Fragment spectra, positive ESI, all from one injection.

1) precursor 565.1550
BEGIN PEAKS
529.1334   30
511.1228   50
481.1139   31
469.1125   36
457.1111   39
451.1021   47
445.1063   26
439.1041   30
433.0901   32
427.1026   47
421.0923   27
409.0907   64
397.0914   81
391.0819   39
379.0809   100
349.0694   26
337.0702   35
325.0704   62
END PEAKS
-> Ion formula C26H29O14+; adduct and structure open. Class: Flavonoids. RT 247 s.
Annotated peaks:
325.0704 = C18H13O6+
337.0702 = C19H13O6+
397.0914 = C21H17O8+
421.0923 = C23H17O8+
427.1026 = C22H19O9+
433.0901 = C24H17O8+
439.1041 = C23H19O9+
451.1021 = C24H19O9+
457.1111 = C23H21O10+
469.1125 = C24H21O10+
481.1139 = C25H21O10+
511.1228 = C26H23O11+
529.1334 = C26H25O12+

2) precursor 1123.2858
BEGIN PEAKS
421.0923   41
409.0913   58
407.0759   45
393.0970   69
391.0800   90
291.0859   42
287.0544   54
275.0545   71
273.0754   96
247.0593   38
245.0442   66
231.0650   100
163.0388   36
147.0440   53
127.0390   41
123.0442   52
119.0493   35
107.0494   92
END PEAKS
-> Small ions: 123.0442 C7H7O2+, 107.0494 C7H7O+. RT 248 s.

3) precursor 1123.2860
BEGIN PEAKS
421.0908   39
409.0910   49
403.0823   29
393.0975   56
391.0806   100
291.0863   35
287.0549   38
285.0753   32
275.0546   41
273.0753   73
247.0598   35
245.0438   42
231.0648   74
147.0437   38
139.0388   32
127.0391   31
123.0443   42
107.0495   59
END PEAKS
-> Small ions: 127.0391 C6H7O3+, 123.0443 C7H7O2+, 107.0495 C7H7O+. RT 249 s.

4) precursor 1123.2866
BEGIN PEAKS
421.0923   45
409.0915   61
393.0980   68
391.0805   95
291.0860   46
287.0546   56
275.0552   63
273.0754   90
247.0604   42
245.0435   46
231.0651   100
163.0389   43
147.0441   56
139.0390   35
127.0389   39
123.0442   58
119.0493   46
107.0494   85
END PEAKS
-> Small ions: 123.0442 C7H7O2+, 107.0494 C7H7O+. RT 251 s.

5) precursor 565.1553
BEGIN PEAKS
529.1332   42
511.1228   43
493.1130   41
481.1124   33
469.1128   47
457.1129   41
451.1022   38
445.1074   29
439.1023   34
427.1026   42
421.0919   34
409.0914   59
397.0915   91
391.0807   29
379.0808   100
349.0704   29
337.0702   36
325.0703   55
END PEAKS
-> Ion formula C26H29O14+; adduct and structure open. Class: Flavonoids. RT 251 s.
Annotated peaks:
325.0703 = C18H13O6+
337.0702 = C19H13O6+
397.0915 = C21H17O8+
421.0919 = C23H17O8+
427.1026 = C22H19O9+
439.1023 = C23H19O9+
451.1022 = C24H19O9+
457.1129 = C23H21O10+
469.1128 = C24H21O10+
481.1124 = C25H21O10+
493.1130 = C26H21O10+
511.1228 = C26H23O11+
529.1332 = C26H25O12+

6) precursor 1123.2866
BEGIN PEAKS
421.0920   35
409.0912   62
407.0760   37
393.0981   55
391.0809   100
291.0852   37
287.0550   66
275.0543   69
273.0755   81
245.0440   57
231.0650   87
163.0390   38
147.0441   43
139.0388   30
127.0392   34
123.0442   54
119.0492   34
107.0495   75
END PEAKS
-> Small ions: 127.0392 C6H7O3+, 123.0442 C7H7O2+, 107.0495 C7H7O+. RT 252 s.

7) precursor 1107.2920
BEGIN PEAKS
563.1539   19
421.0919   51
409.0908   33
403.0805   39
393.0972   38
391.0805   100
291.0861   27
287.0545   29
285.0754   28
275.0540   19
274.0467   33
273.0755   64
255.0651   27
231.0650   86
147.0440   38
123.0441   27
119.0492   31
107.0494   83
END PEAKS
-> C60H51O21+; most likely C60H50O21 as [M+H]+. No structure assigned. Class: Flavonoids. RT 256 s.
Annotated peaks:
107.0494 = C7H7O+
119.0492 = C8H7O+
123.0441 = C7H7O2+
147.0440 = C9H7O2+
231.0650 = C13H11O4+
255.0651 = C15H11O4+
273.0755 = C15H13O5+
274.0467 = C14H10O6+•
275.0540 = C14H11O6+
285.0754 = C16H13O5+
287.0545 = C15H11O6+
291.0861 = C15H15O6+
391.0805 = C22H15O7+
393.0972 = C22H17O7+
403.0805 = C23H15O7+
409.0908 = C22H17O8+
421.0919 = C23H17O8+
Chance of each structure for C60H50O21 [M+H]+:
Oc1ccc(C2Oc3c(c(O)cc(O)c3C3c4c(O)cc(O)c(C5c6c(O)cc(O)c(C7c8c(O)cc(O)cc8OC(c8ccc(O)cc8)C7O)c6OC(c6ccc(O)cc6)C5O)c4OC(c4ccc(O)cc4)C3O)C(O)C2O)cc1, p=0.35
other, p=0.65

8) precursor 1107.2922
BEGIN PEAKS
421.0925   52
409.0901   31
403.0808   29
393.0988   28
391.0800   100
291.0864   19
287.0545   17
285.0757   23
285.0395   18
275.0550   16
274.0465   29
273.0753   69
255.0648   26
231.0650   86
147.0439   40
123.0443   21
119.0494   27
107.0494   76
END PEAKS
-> Tentative composition C60H51O21+. Class: Flavonoids. RT 259 s.
Annotated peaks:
107.0494 = C7H7O+
119.0494 = C8H7O+
123.0443 = C7H7O2+
147.0439 = C9H7O2+
231.0650 = C13H11O4+
255.0648 = C15H11O4+
273.0753 = C15H13O5+
274.0465 = C14H10O6+•
275.0550 = C14H11O6+
285.0395 = C15H9O6+
285.0757 = C16H13O5+
287.0545 = C15H11O6+
291.0864 = C15H15O6+
391.0800 = C22H15O7+
393.0988 = C22H17O7+
403.0808 = C23H15O7+
409.0901 = C22H17O8+
421.0925 = C23H17O8+

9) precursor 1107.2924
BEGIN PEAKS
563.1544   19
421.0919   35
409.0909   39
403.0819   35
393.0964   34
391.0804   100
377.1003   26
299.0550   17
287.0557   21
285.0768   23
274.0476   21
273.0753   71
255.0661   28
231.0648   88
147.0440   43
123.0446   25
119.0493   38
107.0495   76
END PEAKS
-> C60H51O21+; most likely C60H50O21 as [M+H]+. No structure assigned. Class: Flavonoids. RT 263 s.
Annotated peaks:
107.0495 = C7H7O+
119.0493 = C8H7O+
123.0446 = C7H7O2+
147.0440 = C9H7O2+
231.0648 = C13H11O4+
255.0661 = C15H11O4+
273.0753 = C15H13O5+
274.0476 = C14H10O6+•
285.0768 = C16H13O5+
287.0557 = C15H11O6+
299.0550 = C16H11O6+
391.0804 = C22H15O7+
393.0964 = C22H17O7+
403.0819 = C23H15O7+
409.0909 = C22H17O8+
421.0919 = C23H17O8+
Chance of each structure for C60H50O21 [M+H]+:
Oc1ccc(C2Oc3c(c(O)cc(O)c3C3c4c(O)cc(O)c(C5c6c(O)cc(O)c(C7c8c(O)cc(O)cc8OC(c8ccc(O)cc8)C7O)c6OC(c6ccc(O)cc6)C5O)c4OC(c4ccc(O)cc4)C3O)C(O)C2O)cc1, p=0.35
other, p=0.65

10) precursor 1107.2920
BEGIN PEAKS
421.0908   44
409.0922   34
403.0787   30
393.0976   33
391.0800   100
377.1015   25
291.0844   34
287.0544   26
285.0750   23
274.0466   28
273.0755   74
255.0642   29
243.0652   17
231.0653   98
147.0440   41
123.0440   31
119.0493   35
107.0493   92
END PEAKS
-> C60H51O21+; most likely C60H50O21 as [M+H]+. No structure assigned. Class: Flavonoids. RT 263 s.
Annotated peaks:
107.0493 = C7H7O+
119.0493 = C8H7O+
123.0440 = C7H7O2+
147.0440 = C9H7O2+
231.0653 = C13H11O4+
243.0652 = C14H11O4+
255.0642 = C15H11O4+
273.0755 = C15H13O5+
274.0466 = C14H10O6+•
285.0750 = C16H13O5+
287.0544 = C15H11O6+
377.1015 = C22H17O6+
391.0800 = C22H15O7+
393.0976 = C22H17O7+
409.0922 = C22H17O8+
421.0908 = C23H17O8+
Chance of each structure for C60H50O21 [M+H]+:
Oc1ccc(C2Oc3c(c(O)cc(O)c3C3c4c(O)cc(O)c(C5c6c(O)cc(O)c(C7c8c(O)cc(O)cc8OC(c8ccc(O)cc8)C7O)c6OC(c6ccc(O)cc6)C5O)c4OC(c4ccc(O)cc4)C3O)C(O)C2O)cc1, p=0.35
other, p=0.65

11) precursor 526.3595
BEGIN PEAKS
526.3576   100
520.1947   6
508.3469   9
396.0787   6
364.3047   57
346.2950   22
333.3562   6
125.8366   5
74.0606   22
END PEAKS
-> Losses from the precursor: C6H12O6 to 346.2950. Candidate ion formulas, none certain: C25H52NO10+ (score 0.84, explains 67%). If right, neutral C25H51NO10, [M+H]+. If C25H52NO10+: fragment formulas: 508.3469 C25H50NO9+, 364.3047 C19H42NO5+, 346.2950 C19H40NO4+, 74.0606 C3H8NO+. RT 282 s.

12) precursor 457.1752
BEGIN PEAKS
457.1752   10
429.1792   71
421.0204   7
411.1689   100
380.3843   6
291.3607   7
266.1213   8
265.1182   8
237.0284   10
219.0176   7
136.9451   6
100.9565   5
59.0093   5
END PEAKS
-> Losses from the precursor: CO to 429.1792, CH2O2 to 411.1689. Candidate ion formulas, none certain: C19H29N4O7S+ (score 0.28, explains 67%). RT 289 s.

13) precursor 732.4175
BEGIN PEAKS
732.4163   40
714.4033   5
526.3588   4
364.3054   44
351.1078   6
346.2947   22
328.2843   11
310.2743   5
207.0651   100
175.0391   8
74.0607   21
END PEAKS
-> Small ions: 74.0607 C3H8NO+. RT 299 s.

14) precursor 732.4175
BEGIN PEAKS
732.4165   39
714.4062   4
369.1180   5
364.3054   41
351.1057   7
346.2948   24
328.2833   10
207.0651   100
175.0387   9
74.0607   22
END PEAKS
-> Small ions: 74.0607 C3H8NO+. RT 300 s.

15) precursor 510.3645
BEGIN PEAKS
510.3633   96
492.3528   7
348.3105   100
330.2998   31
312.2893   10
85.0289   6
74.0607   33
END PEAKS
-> Tentative composition C25H52NO9+. RT 302 s.
Annotated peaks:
74.0607 = C3H8NO+
85.0289 = C4H5O2+
312.2893 = C19H38NO2+
330.2998 = C19H40NO3+
348.3105 = C19H42NO4+
492.3528 = C25H50NO8+
510.3633 = C25H52NO9+ (precursor)

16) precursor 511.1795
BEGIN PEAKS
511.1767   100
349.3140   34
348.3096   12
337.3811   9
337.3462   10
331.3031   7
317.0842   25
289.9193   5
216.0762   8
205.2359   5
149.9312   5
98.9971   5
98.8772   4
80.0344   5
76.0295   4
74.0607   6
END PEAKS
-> Ion formula C22H32NaO12+; adduct and structure open. A better scan would help confirm this. RT 303 s.

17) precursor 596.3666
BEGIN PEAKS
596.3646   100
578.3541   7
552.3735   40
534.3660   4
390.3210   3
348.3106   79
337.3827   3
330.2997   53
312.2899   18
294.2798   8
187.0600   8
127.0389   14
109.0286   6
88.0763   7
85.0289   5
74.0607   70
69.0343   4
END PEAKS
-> C28H54NO12+; most likely C28H53NO12 as [M+H]+. No structure assigned. RT 311 s.
Annotated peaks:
69.0343 = C4H5O+
74.0607 = C3H8NO+
85.0289 = C4H5O2+
88.0763 = C4H10NO+
109.0286 = C6H5O2+
127.0389 = C6H7O3+
187.0600 = C8H11O5+
294.2798 = C19H36NO+
312.2899 = C19H38NO2+
330.2997 = C19H40NO3+
337.3827 = C24H49+
348.3106 = C19H42NO4+
390.3210 = C21H44NO5+
534.3660 = C27H52NO9+
552.3735 = C27H54NO10+
578.3541 = C28H52NO11+
596.3646 = C28H54NO12+ (precursor)

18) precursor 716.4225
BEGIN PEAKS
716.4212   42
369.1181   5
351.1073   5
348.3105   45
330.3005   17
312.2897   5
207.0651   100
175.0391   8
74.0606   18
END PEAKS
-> Small ions: 74.0606 C3H8NO+. RT 330 s.

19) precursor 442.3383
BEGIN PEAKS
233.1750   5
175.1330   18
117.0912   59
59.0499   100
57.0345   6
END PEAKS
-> [M+NH4]+ of C21H44O8, probably PPG (7), CC(O)COC(C)COC(C)COC(C)COC(C)COC(C)COC(C)CO. Class: Organooxygen compounds. RT 367 s.
Annotated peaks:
57.0345 = C3H5O+
59.0499 = C3H7O+
117.0912 = C6H13O2+
175.1330 = C9H19O3+
233.1750 = C12H25O4+
Chance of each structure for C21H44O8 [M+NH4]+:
PPG (7), CC(O)COC(C)COC(C)COC(C)COC(C)COC(C)COC(C)CO, p=0.86
CC(O)COCC(C)OCC(C)OCC(C)OCC(C)OCC(C)OCC(C)O, p=0.03
other, p=0.11

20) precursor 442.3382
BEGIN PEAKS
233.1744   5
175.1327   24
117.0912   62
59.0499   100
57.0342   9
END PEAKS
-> [M+NH4]+ of C21H44O8, probably PPG (7), CC(O)COC(C)COC(C)COC(C)COC(C)COC(C)COC(C)CO. RT 368 s.
Annotated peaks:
57.0342 = C3H5O+
59.0499 = C3H7O+
117.0912 = C6H13O2+
175.1327 = C9H19O3+
233.1744 = C12H25O4+
Chance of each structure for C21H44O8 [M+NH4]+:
PPG (7), CC(O)COC(C)COC(C)COC(C)COC(C)COC(C)COC(C)CO, p=0.86
CC(O)COCC(C)OCC(C)OCC(C)OCC(C)OCC(C)OCC(C)O, p=0.03
other, p=0.11

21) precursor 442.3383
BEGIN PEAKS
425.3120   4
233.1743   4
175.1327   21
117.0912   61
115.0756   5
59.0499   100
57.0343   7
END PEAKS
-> [M+NH4]+ of C21H44O8, probably PPG (7), CC(O)COC(C)COC(C)COC(C)COC(C)COC(C)COC(C)CO. Class: Organooxygen compounds. RT 369 s.
Annotated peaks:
57.0343 = C3H5O+
59.0499 = C3H7O+
115.0756 = C6H11O2+
117.0912 = C6H13O2+
175.1327 = C9H19O3+
233.1743 = C12H25O4+
425.3120 = C21H45O8+
Chance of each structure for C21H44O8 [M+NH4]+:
PPG (7), CC(O)COC(C)COC(C)COC(C)COC(C)COC(C)COC(C)CO, p=0.86
CC(O)COCC(C)OCC(C)OCC(C)OCC(C)OCC(C)OCC(C)O, p=0.03
other, p=0.11

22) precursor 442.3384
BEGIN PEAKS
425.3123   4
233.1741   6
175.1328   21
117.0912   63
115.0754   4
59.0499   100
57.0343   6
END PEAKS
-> [M+NH4]+ of C21H44O8, probably PPG (7), CC(O)COC(C)COC(C)COC(C)COC(C)COC(C)COC(C)CO. RT 370 s.
Annotated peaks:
57.0343 = C3H5O+
59.0499 = C3H7O+
115.0754 = C6H11O2+
117.0912 = C6H13O2+
175.1328 = C9H19O3+
233.1741 = C12H25O4+
425.3123 = C21H45O8+
Chance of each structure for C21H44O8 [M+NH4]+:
PPG (7), CC(O)COC(C)COC(C)COC(C)COC(C)COC(C)COC(C)CO, p=0.86
CC(O)COCC(C)OCC(C)OCC(C)OCC(C)OCC(C)OCC(C)O, p=0.03
other, p=0.11

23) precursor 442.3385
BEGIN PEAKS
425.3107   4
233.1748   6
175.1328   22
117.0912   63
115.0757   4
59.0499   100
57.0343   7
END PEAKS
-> [M+NH4]+ of C21H44O8, probably PPG (7), CC(O)COC(C)COC(C)COC(C)COC(C)COC(C)COC(C)CO. Class: Organooxygen compounds. RT 371 s.
Annotated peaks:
57.0343 = C3H5O+
59.0499 = C3H7O+
115.0757 = C6H11O2+
117.0912 = C6H13O2+
175.1328 = C9H19O3+
233.1748 = C12H25O4+
425.3107 = C21H45O8+
Chance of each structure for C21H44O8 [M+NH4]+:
PPG (7), CC(O)COC(C)COC(C)COC(C)COC(C)COC(C)COC(C)CO, p=0.86
CC(O)COCC(C)OCC(C)OCC(C)OCC(C)OCC(C)OCC(C)O, p=0.03
other, p=0.11

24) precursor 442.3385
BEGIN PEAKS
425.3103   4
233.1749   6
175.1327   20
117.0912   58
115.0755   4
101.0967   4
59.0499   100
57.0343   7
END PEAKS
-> [M+NH4]+ of C21H44O8, probably PPG (7), CC(O)COC(C)COC(C)COC(C)COC(C)COC(C)COC(C)CO. Class: Organooxygen compounds. RT 372 s.
Annotated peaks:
57.0343 = C3H5O+
59.0499 = C3H7O+
101.0967 = C6H13O+
115.0755 = C6H11O2+
117.0912 = C6H13O2+
175.1327 = C9H19O3+
233.1749 = C12H25O4+
425.3103 = C21H45O8+
Chance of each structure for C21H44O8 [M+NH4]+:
PPG (7), CC(O)COC(C)COC(C)COC(C)COC(C)COC(C)COC(C)CO, p=0.86
CC(O)COCC(C)OCC(C)OCC(C)OCC(C)OCC(C)OCC(C)O, p=0.03
other, p=0.11

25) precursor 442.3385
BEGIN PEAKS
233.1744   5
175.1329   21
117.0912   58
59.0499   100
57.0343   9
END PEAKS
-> [M+NH4]+ of C21H44O8, probably PPG (7), CC(O)COC(C)COC(C)COC(C)COC(C)COC(C)COC(C)CO. Class: Organooxygen compounds. RT 373 s.
Annotated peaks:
57.0343 = C3H5O+
59.0499 = C3H7O+
117.0912 = C6H13O2+
175.1329 = C9H19O3+
233.1744 = C12H25O4+
Chance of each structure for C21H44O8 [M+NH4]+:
PPG (7), CC(O)COC(C)COC(C)COC(C)COC(C)COC(C)COC(C)CO, p=0.86
CC(O)COCC(C)OCC(C)OCC(C)OCC(C)OCC(C)OCC(C)O, p=0.03
other, p=0.11

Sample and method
Species: Caryota urens
Instrument: Orbitrap Fusion
Study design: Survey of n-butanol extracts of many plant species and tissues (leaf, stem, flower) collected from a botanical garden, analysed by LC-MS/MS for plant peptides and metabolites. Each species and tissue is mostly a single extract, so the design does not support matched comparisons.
Material: leaf
Setting: botanical garden, adult live plants
Data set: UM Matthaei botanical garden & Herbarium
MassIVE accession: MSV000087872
